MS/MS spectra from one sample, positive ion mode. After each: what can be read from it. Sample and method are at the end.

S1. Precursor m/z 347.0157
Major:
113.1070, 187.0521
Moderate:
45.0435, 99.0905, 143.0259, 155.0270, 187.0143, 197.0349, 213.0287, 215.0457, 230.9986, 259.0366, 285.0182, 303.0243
By mass alone: 113.1070 C6H13N2+, 99.0905 C5H11N2+. RT 1491 s.

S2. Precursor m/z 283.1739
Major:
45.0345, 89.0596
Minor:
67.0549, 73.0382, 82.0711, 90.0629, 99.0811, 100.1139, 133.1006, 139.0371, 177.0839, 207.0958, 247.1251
Ion formula probably C12H27O7+. The call may need more than this one scan. RT 1494 s.

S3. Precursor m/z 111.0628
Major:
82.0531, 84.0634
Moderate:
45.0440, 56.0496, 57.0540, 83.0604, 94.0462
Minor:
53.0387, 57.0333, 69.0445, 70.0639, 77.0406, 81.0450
Unknown. RT 1538 s.

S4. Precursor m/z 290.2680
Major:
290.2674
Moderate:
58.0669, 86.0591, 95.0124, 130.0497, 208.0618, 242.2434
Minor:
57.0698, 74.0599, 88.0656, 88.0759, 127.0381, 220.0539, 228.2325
Ion formula probably C16H36NO3+. RT 1505 s.

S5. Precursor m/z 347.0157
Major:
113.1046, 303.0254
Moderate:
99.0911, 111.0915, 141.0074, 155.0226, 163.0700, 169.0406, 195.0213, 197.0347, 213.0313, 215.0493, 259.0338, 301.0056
Precursor loses CO2 to 303.0254. By mass alone: 111.0915 C6H11N2+, 99.0911 C5H11N2+. RT 1593 s.

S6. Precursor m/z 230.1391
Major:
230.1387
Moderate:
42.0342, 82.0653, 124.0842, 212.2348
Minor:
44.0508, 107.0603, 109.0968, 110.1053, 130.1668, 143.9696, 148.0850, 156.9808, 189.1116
Ion formula probably C12H16N5+. The call may need more than this one scan. RT 1527 s.

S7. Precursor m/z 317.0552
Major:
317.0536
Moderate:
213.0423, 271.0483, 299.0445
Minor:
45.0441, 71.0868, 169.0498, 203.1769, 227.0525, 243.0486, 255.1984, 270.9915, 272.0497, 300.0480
Formula candidates: C15H10FN2O5+ 0.58; C10H13N4O6S+ 0.12. If right, neutral C15H9FN2O5, [M+H]+. Precursor loses H2O to 299.0445. RT 1519 s.

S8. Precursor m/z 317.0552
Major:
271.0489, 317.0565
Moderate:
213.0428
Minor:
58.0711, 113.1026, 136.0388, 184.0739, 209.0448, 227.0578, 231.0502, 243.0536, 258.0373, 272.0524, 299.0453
Formula candidates: C13H14N2NaO4S+ 0.11. Precursor loses H2O to 299.0453, CH2O2 to 271.0489. RT 1585 s.

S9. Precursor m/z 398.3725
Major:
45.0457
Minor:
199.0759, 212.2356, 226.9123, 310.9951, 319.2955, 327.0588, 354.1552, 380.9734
Formula candidates: C23H48N3O2+ 0.34. RT 1615 s.

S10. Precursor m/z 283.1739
Major:
45.0338 [C2H5O+]
Moderate:
89.0599 [C4H9O2+ (C8H18O5 lost)], 177.0880
Minor:
57.0690 [C4H9+], 108.0861, 126.9706, 173.0202, 188.0287, 225.0690
Tentatively Hexaethylene glycol, OCCOCCOCCOCCOCCOCCO (C12H26O7, [M+H]+). The call may need more than this one scan. RT 1603 s.
Possible structures for C12H26O7 [M+H]+ (probability): Hexaethylene glycol, OCCOCCOCCOCCOCCOCCO 54%; none of these 46%

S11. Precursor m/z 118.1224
Major:
58.0655 [C3H8N+ (C3H8O lost)], 59.0732
Minor:
44.0501 [C2H6N+ (C4H10O lost)], 45.0337 [C2H5O+ (C4H11N lost)], 72.0808 [C4H10N+ (C2H6O lost)], 74.0967, 100.1113 [C6H14N+ (H2O lost)], 118.1215 [precursor]
[M+H]+ of C6H15NO, probably N,N-Diethylethanolamine, CCN(CC)CCO. Class: Organonitrogen compounds. RT 1589 s.
Possible structures for C6H15NO [M+H]+ (probability): N,N-Diethylethanolamine, CCN(CC)CCO 80%; none of these 20%

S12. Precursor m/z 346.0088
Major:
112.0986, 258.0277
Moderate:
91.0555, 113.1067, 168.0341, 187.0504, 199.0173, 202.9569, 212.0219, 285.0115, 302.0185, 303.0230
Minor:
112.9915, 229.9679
Precursor loses CO2 to 302.0185. By mass alone: 113.1067 C6H13N2+. RT 1587 s.

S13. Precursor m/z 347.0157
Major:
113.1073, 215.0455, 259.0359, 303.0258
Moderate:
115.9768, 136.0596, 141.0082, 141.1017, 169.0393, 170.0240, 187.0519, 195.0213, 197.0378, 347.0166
Precursor loses CO2 to 303.0258. By mass alone: 113.1073 C6H13N2+. RT 1561 s.

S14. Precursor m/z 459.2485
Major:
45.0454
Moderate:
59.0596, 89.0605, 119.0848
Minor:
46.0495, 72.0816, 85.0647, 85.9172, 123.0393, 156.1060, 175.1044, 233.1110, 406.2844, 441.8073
By mass alone: 119.0848 C9H11+, 89.0605 C4H9O2+, 72.0816 C4H10N+, 59.0596 C2H7N2+. Commonly read as 89.0605 (polyethylene glycol unit), though other structures fit. RT 1572 s.

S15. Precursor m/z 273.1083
Major:
130.0494 [C5H8NO3+ (C6H9NO3 lost)]
Moderate:
43.0186 [C2H3O+], 55.0548 [C4H7+], 67.0535 [C5H7+], 84.0426, 86.0589 [C4H8NO+ (C7H9NO5 lost)], 101.0706 [C4H9N2O+ (C7H8O5 lost)], 111.0440 [C6H7O2+ (C5H10N2O4 lost)], 148.0706, 149.0791, 157.0558, 192.0628, 208.0623, 209.0925 [C10H13N2O3+ (CH2O2 + H2O lost)]
Ion formula probably C11H17N2O6+. RT 1508 s.

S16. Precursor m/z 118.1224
Major:
58.0658 [C3H8N+ (C3H8O lost)], 59.0733
Moderate:
44.0504 [C2H6N+ (C4H10O lost)]
Minor:
45.0338 [C2H5O+ (C4H11N lost)], 46.0654, 72.0811 [C4H10N+ (C2H6O lost)], 100.1113 [C6H14N+ (H2O lost)], 102.0558, 118.1216 [precursor]
[M+H]+ of C6H15NO, probably N,N-Diethylethanolamine, CCN(CC)CCO. RT 1517 s.
Possible structures for C6H15NO [M+H]+ (probability): N,N-Diethylethanolamine, CCN(CC)CCO 80%; none of these 20%

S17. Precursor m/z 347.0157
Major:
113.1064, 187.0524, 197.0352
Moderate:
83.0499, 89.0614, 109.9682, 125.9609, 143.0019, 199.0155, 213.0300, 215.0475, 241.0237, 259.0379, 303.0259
Precursor loses CO2 to 303.0259. By mass alone: 113.1064 C6H13N2+, 83.0499 C5H7O+. RT 1526 s.

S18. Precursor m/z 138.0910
Major:
121.0890 [C8H11N+•], 138.0900 [precursor]
Moderate:
93.0690 [C7H9+ (CH3NO lost)], 95.0727, 96.0812 [C6H10N+ (C2H2O lost)]
Minor:
43.0175 [C2H3O+ (C6H9N lost)], 69.0685, 79.0537 [C6H7+ (C2H5NO lost)], 83.0607, 108.0787, 109.0383, 109.0866, 110.0941, 120.0807 [C8H10N+ (H2O lost)]
Likely formula C8H11NO ([M+H]+, ion C8H12NO+). RT 1531 s.
Possible structures (probability): 2,4,6-Trimethylpyridine 1-oxide, Cc1cc(C)[n+]([O-])c(C)c1 as [M+H]+ 25%; 1-hydroxy-2,4,5-trimethylpyridin-1-ium, Cc1cc(C)[n+](O)cc1C as [M]+ 13%; 1-hydroxy-2,3,6-trimethylpyridin-1-ium, Cc1ccc(C)[n+](O)c1C as [M]+ 9%; 1-hydroxy-2,3,4-trimethylpyridin-1-ium, Cc1cc[n+](O)c(C)c1C as [M]+ 7%; 2,3,5-trimethyl-1-oxidopyridin-1-ium, Cc1cc(C)c(C)[n+]([O-])c1 as [M+H]+ 4%; none of these 42%

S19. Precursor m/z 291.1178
Major:
97.0286 [C5H5O2+ (C6H14N2O5 lost)], 130.0511, 144.0650 [C6H10NO3+ (C5H9NO4 lost)]
Moderate:
57.0328 [C3H5O+], 69.0340 [C4H5O+], 81.0329 [C5H5O+], 84.0441 [C4H6NO+], 119.0868, 132.0427, 142.0492 [C6H8NO3+ (C5H11NO4 lost)], 161.0981, 179.0781, 212.0853, 238.0702 [C11H12NO5+ (2 H2O + NH3 lost)]
Ion formula probably C11H19N2O7+. RT 1541 s.

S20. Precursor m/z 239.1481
Major:
45.0342 [C2H5O+ (C8H18O5 lost)], 89.0596 [C4H9O2+ (C6H14O4 lost)]
Moderate:
68.0581, 107.0682
Minor:
71.0477, 97.0650 [C6H9O+ (C4H14O5 lost)], 111.0904, 180.1370, 195.1162
Tentatively pentaethylene glycol, OCCOCCOCCOCCOCCO (C10H22O6, [M+H]+). RT 1557 s.
Possible structures for C10H22O6 [M+H]+ (probability): pentaethylene glycol, OCCOCCOCCOCCOCCO 51%; none of these 49%

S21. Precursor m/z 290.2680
Major:
242.2460 [C15H32NO+ (CH4O2 lost)], 290.2682 [precursor]
Moderate:
57.0693 [C4H9+], 71.0848 [C5H11+], 118.0856 [C5H12NO2+ (C11H24O lost)], 170.9484, 208.0606
Minor:
56.0493 [C3H6N+], 74.0580, 98.9755, 206.1395, 216.9787, 247.9783, 254.8692
Likely formula C16H35NO3 ([M+H]+, ion C16H36NO3+). RT 1569 s.

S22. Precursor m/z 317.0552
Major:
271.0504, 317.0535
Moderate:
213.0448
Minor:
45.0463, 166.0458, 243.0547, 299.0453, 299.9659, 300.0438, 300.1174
Formula candidates: C10H13N4O6S+ 0.13. Precursor loses H2O to 299.0453, CH2O2 to 271.0504. RT 1621 s.

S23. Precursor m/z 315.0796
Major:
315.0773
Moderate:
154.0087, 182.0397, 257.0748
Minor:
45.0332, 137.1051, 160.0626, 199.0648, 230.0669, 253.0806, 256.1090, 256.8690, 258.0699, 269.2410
The ion is C10H16N2NaO8+. RT 1620 s.

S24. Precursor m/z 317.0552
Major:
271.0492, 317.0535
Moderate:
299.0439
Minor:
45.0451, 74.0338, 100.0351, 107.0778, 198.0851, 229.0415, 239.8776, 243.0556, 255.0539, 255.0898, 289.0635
Precursor loses H2O to 299.0439, CH2O2 to 271.0492. RT 1555 s.

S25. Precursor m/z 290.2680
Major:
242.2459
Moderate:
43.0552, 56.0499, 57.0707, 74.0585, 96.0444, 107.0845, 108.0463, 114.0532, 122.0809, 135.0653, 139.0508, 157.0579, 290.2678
Ion formula probably C16H36NO3+. RT 1538 s.

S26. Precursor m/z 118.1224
Major:
58.0657 [C3H8N+ (C3H8O lost)], 59.0734
Moderate:
44.0506
Minor:
45.0337 [C2H5O+ (C4H11N lost)], 72.0812 [C4H10N+ (C2H6O lost)], 74.0955 [C4H12N+ (C2H4O lost)], 100.1120 [C6H14N+ (H2O lost)], 118.1205
[M+H]+ of C6H15NO, probably N,N-Diethylethanolamine, CCN(CC)CCO. Class: Organonitrogen compounds. RT 1553 s.
Possible structures for C6H15NO [M+H]+ (probability): N,N-Diethylethanolamine, CCN(CC)CCO 80%; none of these 20%

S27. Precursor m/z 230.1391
Major:
230.1389 [precursor]
Moderate:
107.0612 [C6H7N2+ (C6H9N3 lost)], 124.0868 [C6H10N3+ (C6H6N2 lost)], 148.0877 [C8H10N3+ (C4H6N2 lost)]
Minor:
57.0711, 62.0581, 72.0432, 72.0683, 97.1233, 149.0785, 172.0809, 189.1097, 189.1247
Ion formula probably C12H16N5+. RT 1559 s.

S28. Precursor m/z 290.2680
Major:
242.2459 [C15H32NO+ (CH4O2 lost)], 290.2685 [precursor]
Moderate:
56.0494 [C3H6N+], 71.0859 [C5H11+], 74.0595 [C3H8NO+], 82.9463, 88.0755 [C4H10NO+], 118.0876, 122.0776
Minor:
58.0658 [C3H8N+], 86.0584, 228.2317 [C14H30NO+ (C2H6O2 lost)], 255.1006, 272.2558
Likely formula C16H35NO3 ([M+H]+, ion C16H36NO3+). RT 1606 s.

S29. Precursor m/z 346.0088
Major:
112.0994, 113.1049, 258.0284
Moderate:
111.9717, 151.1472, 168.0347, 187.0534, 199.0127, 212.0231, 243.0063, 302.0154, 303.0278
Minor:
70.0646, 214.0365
By mass alone: 70.0646 C4H8N+. RT 1551 s.

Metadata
Organism or sample type: Homo sapiens
MS platform: 6545 Q-TOF LC/MS
Dataset: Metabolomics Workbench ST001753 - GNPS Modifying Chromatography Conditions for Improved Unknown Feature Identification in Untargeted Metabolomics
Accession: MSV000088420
